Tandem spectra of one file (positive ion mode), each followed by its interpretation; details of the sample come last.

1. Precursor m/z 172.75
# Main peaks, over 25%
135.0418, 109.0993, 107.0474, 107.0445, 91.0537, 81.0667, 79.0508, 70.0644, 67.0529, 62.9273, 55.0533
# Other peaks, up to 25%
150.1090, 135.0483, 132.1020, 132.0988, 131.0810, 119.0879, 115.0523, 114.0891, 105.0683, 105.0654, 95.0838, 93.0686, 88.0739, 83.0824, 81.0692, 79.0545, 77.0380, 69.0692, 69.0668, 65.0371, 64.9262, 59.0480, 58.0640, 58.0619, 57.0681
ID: No confident formula. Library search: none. tR 16.0 min.

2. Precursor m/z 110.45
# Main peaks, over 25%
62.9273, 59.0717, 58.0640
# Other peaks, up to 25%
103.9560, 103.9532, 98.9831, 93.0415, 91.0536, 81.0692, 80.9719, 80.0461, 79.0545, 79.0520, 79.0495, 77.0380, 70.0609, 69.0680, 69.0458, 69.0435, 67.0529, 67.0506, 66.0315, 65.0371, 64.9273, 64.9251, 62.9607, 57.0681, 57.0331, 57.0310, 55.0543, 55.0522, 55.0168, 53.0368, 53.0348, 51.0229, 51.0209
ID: No confident formula. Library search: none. tR 16.0 min.

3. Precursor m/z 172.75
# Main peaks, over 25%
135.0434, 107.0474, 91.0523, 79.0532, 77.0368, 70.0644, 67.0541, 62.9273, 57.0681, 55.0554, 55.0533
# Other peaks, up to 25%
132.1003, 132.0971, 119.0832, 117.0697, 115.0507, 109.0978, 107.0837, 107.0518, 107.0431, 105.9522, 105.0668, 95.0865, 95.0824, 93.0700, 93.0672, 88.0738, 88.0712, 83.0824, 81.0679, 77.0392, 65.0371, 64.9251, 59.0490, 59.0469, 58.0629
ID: No confident formula. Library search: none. tR 16.0 min.

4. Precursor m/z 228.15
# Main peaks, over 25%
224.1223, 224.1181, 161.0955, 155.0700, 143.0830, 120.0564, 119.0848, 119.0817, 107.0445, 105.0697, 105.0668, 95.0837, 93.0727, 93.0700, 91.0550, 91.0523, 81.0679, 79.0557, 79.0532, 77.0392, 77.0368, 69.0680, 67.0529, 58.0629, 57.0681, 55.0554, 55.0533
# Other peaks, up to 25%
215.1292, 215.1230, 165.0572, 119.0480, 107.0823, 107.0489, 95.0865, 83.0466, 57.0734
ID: Small ions: 105.0697 C8H9+, 93.0700 C7H9+. No confident formula. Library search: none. tR 16.0 min.

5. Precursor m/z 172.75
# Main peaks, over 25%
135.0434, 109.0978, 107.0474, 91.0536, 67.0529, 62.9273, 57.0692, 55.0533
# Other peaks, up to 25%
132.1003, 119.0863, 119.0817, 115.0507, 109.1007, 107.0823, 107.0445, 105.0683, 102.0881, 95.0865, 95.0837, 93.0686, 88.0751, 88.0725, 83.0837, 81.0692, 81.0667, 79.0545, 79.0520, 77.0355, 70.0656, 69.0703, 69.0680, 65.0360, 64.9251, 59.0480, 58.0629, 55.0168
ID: No confident formula. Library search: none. tR 16.0 min.

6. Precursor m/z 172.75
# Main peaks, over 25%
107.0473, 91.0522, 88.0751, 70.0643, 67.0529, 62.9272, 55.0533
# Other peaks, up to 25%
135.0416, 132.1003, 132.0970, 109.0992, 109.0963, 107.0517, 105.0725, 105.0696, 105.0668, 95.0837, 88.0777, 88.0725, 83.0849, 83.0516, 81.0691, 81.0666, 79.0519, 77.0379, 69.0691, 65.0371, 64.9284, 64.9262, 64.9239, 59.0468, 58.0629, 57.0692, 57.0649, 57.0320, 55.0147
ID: No confident formula. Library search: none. tR 16.0 min.

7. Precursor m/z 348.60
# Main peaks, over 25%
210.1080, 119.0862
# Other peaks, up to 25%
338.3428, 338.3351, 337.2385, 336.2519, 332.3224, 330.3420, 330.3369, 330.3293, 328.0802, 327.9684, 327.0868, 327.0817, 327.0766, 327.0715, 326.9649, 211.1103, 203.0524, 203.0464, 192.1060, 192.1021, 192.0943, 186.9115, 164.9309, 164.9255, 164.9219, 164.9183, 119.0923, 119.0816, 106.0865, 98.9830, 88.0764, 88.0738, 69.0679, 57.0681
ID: Small ions: 119.0816 C4H11N2O2+, 106.0865 C4H12NO2+. No confident formula. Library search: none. tR 16.0 min.

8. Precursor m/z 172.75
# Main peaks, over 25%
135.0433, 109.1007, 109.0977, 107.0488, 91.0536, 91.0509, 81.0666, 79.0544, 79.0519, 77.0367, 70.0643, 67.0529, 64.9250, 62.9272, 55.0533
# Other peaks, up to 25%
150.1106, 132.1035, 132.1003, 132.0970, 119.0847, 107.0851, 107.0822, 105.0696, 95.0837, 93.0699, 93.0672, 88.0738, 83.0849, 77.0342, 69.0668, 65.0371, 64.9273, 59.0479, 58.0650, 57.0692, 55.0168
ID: No confident formula. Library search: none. tR 16.0 min.

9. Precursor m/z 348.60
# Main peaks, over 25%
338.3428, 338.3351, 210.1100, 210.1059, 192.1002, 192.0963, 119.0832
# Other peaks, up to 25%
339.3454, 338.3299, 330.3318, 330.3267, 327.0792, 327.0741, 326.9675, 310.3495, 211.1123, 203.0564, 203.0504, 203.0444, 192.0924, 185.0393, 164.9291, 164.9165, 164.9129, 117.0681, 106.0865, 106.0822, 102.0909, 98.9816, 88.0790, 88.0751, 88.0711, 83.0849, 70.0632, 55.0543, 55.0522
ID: Small ions: 106.0865 C4H12NO2+, 55.0543 C4H7+. No confident formula. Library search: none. tR 16.1 min.

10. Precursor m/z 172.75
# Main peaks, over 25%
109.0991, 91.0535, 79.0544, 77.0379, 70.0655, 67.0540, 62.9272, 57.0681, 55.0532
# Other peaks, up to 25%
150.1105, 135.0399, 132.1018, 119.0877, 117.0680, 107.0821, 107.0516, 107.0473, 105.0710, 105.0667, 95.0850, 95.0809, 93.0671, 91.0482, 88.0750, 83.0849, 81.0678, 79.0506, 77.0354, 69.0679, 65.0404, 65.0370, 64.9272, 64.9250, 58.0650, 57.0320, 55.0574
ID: No confident formula. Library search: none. tR 16.1 min.

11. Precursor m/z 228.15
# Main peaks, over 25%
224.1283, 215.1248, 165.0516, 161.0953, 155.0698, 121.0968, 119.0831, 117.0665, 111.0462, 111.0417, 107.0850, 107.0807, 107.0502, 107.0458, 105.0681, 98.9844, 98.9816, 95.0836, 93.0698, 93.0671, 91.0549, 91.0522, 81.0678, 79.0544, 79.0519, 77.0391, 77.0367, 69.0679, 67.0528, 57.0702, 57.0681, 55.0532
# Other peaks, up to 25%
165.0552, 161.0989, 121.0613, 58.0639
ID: Small ions: 121.0968 C4H13N2O2+, 93.0698 C7H9+, 79.0544 C6H7+, 57.0702 C4H9+. No confident formula. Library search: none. tR 16.1 min.

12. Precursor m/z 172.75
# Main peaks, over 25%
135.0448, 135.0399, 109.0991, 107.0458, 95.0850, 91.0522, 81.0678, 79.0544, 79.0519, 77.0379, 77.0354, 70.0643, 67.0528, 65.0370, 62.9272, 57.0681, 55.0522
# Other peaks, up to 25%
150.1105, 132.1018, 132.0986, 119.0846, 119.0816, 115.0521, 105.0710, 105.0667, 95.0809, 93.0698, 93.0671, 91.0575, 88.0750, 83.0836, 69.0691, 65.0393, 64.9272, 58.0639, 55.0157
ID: No confident formula. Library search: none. tR 16.1 min.

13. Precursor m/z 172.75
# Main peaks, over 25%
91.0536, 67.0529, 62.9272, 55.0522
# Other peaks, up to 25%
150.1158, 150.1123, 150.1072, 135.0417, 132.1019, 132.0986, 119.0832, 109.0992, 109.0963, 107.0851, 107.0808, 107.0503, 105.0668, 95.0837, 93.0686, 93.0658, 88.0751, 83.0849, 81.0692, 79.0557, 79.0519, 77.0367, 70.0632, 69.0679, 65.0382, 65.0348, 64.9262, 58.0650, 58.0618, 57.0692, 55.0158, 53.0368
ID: No confident formula. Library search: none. tR 16.1 min.

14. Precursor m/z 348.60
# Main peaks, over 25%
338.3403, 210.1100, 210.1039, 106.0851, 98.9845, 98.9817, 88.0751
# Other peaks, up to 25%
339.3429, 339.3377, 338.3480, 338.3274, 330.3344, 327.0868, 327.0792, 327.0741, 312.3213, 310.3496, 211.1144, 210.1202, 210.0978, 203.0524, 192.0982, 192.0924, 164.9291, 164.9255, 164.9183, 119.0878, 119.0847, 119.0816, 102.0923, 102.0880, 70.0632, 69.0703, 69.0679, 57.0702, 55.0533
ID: Small ions: 119.0816 C4H11N2O2+, 69.0703 C5H9+, 57.0702 C4H9+. No confident formula. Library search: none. tR 16.1 min.

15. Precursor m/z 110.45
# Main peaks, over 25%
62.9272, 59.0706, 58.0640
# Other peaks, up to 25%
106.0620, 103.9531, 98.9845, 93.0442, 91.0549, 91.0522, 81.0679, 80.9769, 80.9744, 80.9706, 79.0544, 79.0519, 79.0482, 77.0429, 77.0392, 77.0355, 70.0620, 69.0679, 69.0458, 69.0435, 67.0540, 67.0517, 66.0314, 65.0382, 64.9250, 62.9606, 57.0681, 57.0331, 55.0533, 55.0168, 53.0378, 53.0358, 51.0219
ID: No confident formula. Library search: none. tR 16.1 min.

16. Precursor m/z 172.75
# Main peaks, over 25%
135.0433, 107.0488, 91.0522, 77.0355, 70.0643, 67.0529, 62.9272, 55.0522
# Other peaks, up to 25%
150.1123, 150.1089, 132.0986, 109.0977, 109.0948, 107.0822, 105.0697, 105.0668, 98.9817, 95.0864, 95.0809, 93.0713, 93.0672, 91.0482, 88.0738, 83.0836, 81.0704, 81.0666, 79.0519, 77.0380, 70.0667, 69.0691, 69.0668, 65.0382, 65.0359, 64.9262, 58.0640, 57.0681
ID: No confident formula. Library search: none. tR 16.1 min.

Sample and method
Species named by the depositors: Water
Material: drinking water passive sampler extract
Method: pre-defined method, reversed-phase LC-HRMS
